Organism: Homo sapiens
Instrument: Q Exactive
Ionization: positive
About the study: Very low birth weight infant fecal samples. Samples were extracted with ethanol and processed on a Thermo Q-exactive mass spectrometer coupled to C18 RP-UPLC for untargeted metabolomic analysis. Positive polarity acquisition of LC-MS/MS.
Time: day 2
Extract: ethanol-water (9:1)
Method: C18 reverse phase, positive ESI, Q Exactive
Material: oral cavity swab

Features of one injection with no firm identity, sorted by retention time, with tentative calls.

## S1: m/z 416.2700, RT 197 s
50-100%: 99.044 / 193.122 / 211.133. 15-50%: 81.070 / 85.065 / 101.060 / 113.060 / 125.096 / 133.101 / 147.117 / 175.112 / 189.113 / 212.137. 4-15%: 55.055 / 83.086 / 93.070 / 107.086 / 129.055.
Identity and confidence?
By mass alone: 147.117 C11H15+, 133.101 C10H13+, 107.086 C8H11+, 93.070 C7H9+, 83.086 C6H11+, 81.070 C6H9+, 55.055 C4H7+. No confident formula. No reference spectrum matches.

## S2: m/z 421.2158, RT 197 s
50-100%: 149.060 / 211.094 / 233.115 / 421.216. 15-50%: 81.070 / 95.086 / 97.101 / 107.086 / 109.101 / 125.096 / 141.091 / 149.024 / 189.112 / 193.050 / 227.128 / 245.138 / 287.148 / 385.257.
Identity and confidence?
By mass alone: 109.101 C8H13+, 107.086 C8H11+, 97.101 C7H13+, 95.086 C7H11+, 81.070 C6H9+. No confident formula. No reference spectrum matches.

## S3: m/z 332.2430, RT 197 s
50-100%: 149.060 [C9H9O2+]. 15-50%: 81.070 [C6H9+] / 95.086 [C7H11+] / 121.028 [C7H5O2+] / 153.091 [C9H13O2+] / 165.055 [C9H9O3+] / 251.201 [C16H27O2+ loss of CH7NO3] / 279.195 [C17H27O3+ loss of 2 H2O + NH3] / 297.206 [C17H29O4+ loss of H2O + NH3]. 4-15%: 67.055 [C5H7+] / 105.034 [C7H5O+] / 107.086 [C8H11+] / 109.101 [C8H13+] / 121.101 [C9H13+] / 125.096 [C8H13O+] / 139.075 [C8H11O2+] / 150.063 / 279.231.
What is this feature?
[M+NH4]+ of C17H30O5; a weak lead is 5-oxoheptadecanedioic acid, O=C(O)CCCCCCCCCCCC(=O)CCCC(=O)O or something close to it. Class: Fatty Acyls. Estimated probability 0.51.
Structure candidates for C17H30O5 [M+NH4]+, most likely first: 9-oxoheptadecanedioic acid, O=C(O)CCCCCCCC(=O)CCCCCCCC(=O)O (0.30) | 5-oxoheptadecanedioic acid, O=C(O)CCCCCCCCCCCC(=O)CCCC(=O)O (0.04) | 6-oxoheptadecanedioic acid, O=C(O)CCCCCCCCCCC(=O)CCCCC(=O)O (0.03) | none of these (0.63)

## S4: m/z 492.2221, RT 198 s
50-100%: 249.110. 15-50%: 125.096 [C8H13O+] / 149.023 [C8H5O3+] / 149.060 [C9H9O2+] / 305.136. 4-15%: 81.070 [C6H9+] / 89.060 [C4H9O2+] / 95.086 [C7H11+] / 97.101 [C7H13+] / 99.044 [C5H7O2+] / 107.086 [C8H11+] / 133.101 [C10H13+] / 163.112 [C11H15O+] / 189.112 [C9H17O4+] / 193.086 [C11H13O3+] / 227.127 [C12H19O4+] / 245.138 [C12H21O5+] / 267.121.
What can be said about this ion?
Likely formula C25H30O9 ([M+NH4]+, ion C25H34NO9+). This scan alone may not settle the call. Estimated probability 0.76.

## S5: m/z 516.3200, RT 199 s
50-100%: 71.050 [C4H7O+] / 99.044 [C5H7O2+] / 107.086 [C8H11+] / 125.096 [C8H13O+] / 227.128 [C12H19O4+]. 15-50%: 93.070 [C7H9+] / 95.049 [C6H7O+] / 95.086 [C7H11+] / 109.065 [C7H9O+] / 109.101 [C8H13+] / 111.080 [C7H11O+] / 123.080 [C8H11O+] / 137.096 [C9H13O+] / 149.096 [C10H13O+] / 163.112 [C11H15O+] / 183.102 [C10H15O3+] / 245.137 [C12H21O5+] / 293.174 [C17H25O4+].
Best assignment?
Ion formula probably C26H46NO9+. Estimated probability 0.51.
Structure candidates for C26H42O9 [M+NH4]+, most likely first: Pseudomonic acid D, CC(=CC(=O)OCCCCC=CCCC(=O)O)CC1OCC(CC2OC2C(C)C(C)O)C(O)C1O (0.43) | none of these (0.57)

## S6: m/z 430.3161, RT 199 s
50-100%: 125.096 [C8H13O+] / 227.128 [C12H19O4+]. 15-50%: 81.070 [C6H9+] / 93.070 [C7H9+] / 97.101 [C7H13+] / 99.044 [C5H7O2+] / 107.086 [C8H11+] / 109.101 [C8H13+] / 123.117 [C9H15+] / 127.112 [C8H15O+] / 133.101 [C10H13+] / 187.133 [C10H19O3+] / 189.112 [C9H17O4+] / 243.158 [C13H23O4+] / 245.138 [C12H21O5+] / 377.270 [C23H37O4+ loss of 2 H2O + NH3] / 395.283 / 413.254.
Which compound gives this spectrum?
Likely formula C23H40O6 ([M+NH4]+, ion C23H44NO6+). This scan alone may not settle the call. Estimated probability 0.78.

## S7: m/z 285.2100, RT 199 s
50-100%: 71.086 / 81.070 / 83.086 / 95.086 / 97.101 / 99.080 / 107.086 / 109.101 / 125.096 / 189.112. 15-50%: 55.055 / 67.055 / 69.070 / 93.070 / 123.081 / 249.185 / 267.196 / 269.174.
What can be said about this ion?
By mass alone: 109.101 C8H13+, 107.086 C8H11+, 97.101 C7H13+, 95.086 C7H11+, 93.070 C7H9+, 83.086 C6H11+, 81.070 C6H9+, 71.086 C5H11+, 69.070 C5H9+, 67.055 C5H7+, 55.055 C4H7+. No confident formula. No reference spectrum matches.

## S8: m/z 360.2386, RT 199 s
50-100%: 125.096 [C8H13O+] / 149.060 [C9H9O2+] / 193.050 [C10H9O4+]. 15-50%: 81.070 [C6H9+] / 93.070 [C7H9+] / 95.086 [C7H11+] / 97.101 [C7H13+] / 99.080 [C6H11O+] / 105.034 [C7H5O+] / 107.086 [C8H11+] / 109.065 [C7H9O+] / 109.101 [C8H13+] / 123.080 [C8H11O+] / 133.101 [C10H13+] / 155.107 [C9H15O2+] / 163.075 [C10H11O2+] / 167.107 [C10H15O2+] / 325.201 [C18H29O5+ loss of H2O + NH3].
Which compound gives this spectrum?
Likely formula C18H30O6 ([M+NH4]+, ion C18H34NO6+). Estimated probability 0.81.
